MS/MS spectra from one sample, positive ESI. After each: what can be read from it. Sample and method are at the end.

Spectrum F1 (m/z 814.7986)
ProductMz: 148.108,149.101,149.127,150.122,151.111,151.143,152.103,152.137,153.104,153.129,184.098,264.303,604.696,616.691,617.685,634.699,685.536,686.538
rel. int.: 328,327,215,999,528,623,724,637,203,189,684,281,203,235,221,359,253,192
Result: By mass alone: 149.127 C6H17N2O2+. tR 11.5 min.

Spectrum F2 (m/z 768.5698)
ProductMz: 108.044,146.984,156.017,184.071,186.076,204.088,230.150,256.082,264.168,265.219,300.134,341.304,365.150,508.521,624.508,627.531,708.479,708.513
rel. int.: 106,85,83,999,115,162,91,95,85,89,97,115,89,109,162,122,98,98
ion: -,C4H4O4P+,-,-,-,-,-,C11H14NO6+,-,-,C14H23NO4P+,C21H41O3+,-,-,C37H71NO4P+,-,-,C37H75NO9P+ (loss of C3H8O)
Result: Best ion formula, uncertain: C40H83NO10P+. tR 8.8 min.

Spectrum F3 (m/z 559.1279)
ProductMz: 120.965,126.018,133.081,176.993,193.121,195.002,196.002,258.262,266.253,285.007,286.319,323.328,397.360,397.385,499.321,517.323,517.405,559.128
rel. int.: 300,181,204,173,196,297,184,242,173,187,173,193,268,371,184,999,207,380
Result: By mass alone: 126.018 C5H4NO3+. tR 8.6 min.

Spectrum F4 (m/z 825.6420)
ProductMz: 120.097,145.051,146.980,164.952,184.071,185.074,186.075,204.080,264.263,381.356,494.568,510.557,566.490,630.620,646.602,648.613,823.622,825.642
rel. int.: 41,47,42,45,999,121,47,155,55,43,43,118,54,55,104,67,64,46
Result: Best ion formula, uncertain: C47H90N2O7P+. tR 8.9 min.

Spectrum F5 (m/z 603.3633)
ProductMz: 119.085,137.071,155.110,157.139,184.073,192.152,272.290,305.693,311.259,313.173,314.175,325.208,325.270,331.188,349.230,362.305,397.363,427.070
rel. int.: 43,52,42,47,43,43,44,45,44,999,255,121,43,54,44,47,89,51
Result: Ion formula C36H52NaO6+; adduct and structure open. A better scan would help confirm this. Much of the strong signal is not assigned to this ion. tR 8.1 min.

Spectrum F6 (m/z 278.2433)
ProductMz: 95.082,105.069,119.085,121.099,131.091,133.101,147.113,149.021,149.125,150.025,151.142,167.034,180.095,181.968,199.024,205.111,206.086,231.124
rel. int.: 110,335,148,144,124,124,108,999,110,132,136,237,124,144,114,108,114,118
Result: No annotation. tR 8.0 min.

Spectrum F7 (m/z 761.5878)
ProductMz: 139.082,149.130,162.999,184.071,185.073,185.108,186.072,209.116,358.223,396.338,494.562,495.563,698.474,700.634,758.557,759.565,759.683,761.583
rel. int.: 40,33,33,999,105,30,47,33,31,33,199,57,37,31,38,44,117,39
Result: Best ion formula, uncertain: C42H83NO8P+. The selected precursor is its M+1 isotope peak. tR 12.9 min.

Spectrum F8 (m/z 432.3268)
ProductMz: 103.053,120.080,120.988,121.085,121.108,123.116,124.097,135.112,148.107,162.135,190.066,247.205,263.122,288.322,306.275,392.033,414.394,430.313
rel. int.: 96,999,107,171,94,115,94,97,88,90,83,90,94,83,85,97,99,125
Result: By mass alone: 135.112 C5H15N2O2+, 123.116 C9H15+, 120.080 C8H10N+. Often a marker: 120.080 (phenylalanine immonium); isomers are possible. Candidate ion formulas, none certain: C23H46NO6+, score 0.08. tR 10.6 min.

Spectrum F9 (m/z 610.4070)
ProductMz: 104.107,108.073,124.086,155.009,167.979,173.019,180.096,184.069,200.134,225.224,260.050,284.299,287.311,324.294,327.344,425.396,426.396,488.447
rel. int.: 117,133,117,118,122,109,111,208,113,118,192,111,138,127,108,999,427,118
ion: C5H14NO+,-,-,C3H8O5P+,-,C3H10O6P+,-,-,-,-,-,-,-,-,-,C27H53O3+,-,-
Result: A weak lead: LPS 24:0, C30H60NO9P, [M+H]+. tR 9.5 min.

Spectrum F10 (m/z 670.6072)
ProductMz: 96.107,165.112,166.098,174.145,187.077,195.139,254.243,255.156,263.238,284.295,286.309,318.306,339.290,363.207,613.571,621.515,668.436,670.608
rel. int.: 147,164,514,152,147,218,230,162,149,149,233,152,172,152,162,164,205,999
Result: Ion formula C42H81NNaO3+; adduct and structure open. Another ion of the same compound would help confirm this. tR 9.9 min.

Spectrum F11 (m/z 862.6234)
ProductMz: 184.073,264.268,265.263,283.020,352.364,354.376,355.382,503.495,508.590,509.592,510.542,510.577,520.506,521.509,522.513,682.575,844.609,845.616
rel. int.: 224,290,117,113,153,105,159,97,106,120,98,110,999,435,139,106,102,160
ion: -,C18H34N+,-,-,-,-,-,-,-,-,-,-,C34H66NO2+,-,-,C44H76NO4+,C46H86NO12+ (loss of H2O),C46H87NO12+•
Result: Likely the lipid Hex2Cer 34:1;O2 (C46H87NO13, [M+H]+). tR 9.8 min.

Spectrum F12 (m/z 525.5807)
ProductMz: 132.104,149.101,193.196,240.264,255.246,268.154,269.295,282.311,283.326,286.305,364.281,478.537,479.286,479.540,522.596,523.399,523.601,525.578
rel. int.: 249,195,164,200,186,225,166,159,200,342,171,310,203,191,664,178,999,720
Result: Precursor loses C2H6O to 479.540. tR 9.7 min.

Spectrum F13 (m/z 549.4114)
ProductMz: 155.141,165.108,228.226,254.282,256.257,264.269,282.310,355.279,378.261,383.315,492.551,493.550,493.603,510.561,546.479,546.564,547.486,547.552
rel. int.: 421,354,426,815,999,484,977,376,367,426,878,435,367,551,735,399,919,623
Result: Best ion formula, uncertain: C31H58NaO6+. A better scan would help confirm this. Much of the strong signal is not assigned to this ion. tR 10.9 min.

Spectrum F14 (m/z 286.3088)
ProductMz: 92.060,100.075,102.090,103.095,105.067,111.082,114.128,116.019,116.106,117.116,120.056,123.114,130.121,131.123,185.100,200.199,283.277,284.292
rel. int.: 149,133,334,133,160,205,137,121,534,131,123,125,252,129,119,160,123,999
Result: Best ion formula, uncertain: C18H40NO+. tR 8.8 min.

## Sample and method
Source: Homo sapiens
Acquired on: maXis
Dose: pH 6
Treatment: culture in medium at set pH
Clinical group: cystic fibrosis
Material: cystic fibrosis sputum
Title: WinCF pH Experiment Dec 2015
